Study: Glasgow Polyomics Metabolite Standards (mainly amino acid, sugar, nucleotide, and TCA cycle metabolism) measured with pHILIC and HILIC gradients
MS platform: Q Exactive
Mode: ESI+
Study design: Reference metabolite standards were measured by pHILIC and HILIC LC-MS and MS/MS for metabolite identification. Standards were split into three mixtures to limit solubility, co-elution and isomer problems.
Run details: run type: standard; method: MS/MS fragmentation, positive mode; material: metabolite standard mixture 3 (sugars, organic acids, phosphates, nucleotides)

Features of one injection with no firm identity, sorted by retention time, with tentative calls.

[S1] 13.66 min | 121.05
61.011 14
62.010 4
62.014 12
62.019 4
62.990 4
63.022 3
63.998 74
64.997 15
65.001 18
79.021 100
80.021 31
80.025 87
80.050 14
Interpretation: Fragments with one fitting formula: 80.025 C3H2N3+. No confident formula. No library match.

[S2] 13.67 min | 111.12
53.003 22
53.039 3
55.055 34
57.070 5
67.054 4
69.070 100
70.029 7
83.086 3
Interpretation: No confident formula. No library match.

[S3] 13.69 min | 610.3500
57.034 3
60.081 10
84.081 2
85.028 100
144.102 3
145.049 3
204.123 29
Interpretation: Fragments with one fitting formula: 85.028 C4H5O2+, 60.081 C3H10N+. Often a marker: 85.028 (the acylcarnitine marker); isomers are possible. No confident formula. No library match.
